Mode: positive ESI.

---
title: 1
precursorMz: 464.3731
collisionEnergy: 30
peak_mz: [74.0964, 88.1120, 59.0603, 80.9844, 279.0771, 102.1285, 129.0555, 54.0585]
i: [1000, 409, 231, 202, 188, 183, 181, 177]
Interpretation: Best ion formula, uncertain: C28H50NO4+. A better scan would help confirm this. (p = 0.90) The spectrum may be mixed. RT 16.1 min.
Peaks:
  102.1285: C6H16N+
  88.1120: C5H14N+
  74.0964: C4H12N+

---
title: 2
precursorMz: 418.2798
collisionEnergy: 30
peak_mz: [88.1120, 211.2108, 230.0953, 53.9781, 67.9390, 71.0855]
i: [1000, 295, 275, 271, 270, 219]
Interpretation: Small ions: 88.1120 C5H14N+, 71.0855 C5H11+. Ranked ion formulas (unconfirmed): C21H40NO7+ (score 0.21, explains 41%). The spectrum may be mixed. RT 16.0 min.

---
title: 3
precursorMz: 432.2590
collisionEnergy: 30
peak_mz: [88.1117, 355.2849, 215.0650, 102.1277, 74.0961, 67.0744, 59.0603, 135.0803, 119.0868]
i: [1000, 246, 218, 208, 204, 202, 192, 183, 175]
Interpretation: Small ions: 135.0803 C9H11O+, 102.1277 C6H16N+, 88.1117 C5H14N+, 74.0961 C4H12N+, 59.0603 C2H7N2+. The spectrum may be mixed. RT 16.1 min.

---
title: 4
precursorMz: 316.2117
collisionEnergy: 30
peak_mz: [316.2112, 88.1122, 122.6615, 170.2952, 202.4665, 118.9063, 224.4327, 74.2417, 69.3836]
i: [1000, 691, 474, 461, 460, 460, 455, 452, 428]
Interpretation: Best ion formula, uncertain: C16H30NO5+. A better scan would help confirm this. Some main peaks are unassigned, so the spectrum may be mixed. The spectrum may be mixed. RT 16.1 min.

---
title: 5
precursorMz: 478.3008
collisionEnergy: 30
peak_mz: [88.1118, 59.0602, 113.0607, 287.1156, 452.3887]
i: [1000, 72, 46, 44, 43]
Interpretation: Small ions: 88.1118 C5H14N+, 59.0602 C2H7N2+. The spectrum may be mixed. RT 16.1 min.

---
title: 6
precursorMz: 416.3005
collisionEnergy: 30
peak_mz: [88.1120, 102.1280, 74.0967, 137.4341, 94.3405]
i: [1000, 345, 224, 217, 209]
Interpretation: Best ion formula, uncertain: C22H42NO6+. (p = 0.72) The spectrum may be mixed. RT 16.1 min.
Peaks:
  102.1280: C6H16N+
  88.1120: C5H14N+
  74.0967: C4H12N+

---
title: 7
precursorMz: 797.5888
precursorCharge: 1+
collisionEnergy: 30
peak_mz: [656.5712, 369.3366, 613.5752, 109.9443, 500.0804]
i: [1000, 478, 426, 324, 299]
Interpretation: [M+H]+ of PE 40:4, C45H82NO8P. What was isolated is the M+1 isotope of that ion. (p = 0.92). RT 16.1 min.

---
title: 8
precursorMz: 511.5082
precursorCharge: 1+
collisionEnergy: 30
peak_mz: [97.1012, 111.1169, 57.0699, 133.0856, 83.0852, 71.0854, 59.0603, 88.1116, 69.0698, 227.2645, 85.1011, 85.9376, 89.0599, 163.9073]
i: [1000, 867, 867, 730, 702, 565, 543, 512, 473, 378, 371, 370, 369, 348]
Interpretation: Best ion formula, uncertain: C33H67O3+. (p = 0.78). RT 16.0 min.
Peaks:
  111.1169: C8H15+
  97.1012: C7H13+
  85.1011: C6H13+
  83.0852: C6H11+
  71.0854: C5H11+
  69.0698: C5H9+
  57.0699: C4H9+

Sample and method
Source: Caenorhabditis elegans
Acquired on: Thermo Orbitrap ID-X Tribrid
Study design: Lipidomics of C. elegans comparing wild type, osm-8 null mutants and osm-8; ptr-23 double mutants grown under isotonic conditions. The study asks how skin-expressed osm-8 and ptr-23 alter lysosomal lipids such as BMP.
Medium: NGM plates with OP50, 51 mM NaCl
Material: whole worms (day 1 adults)
Genotype: osm-8(dr170) mutant
Time: day 1 adult
Method: positive mode lipidomics, C18
Project: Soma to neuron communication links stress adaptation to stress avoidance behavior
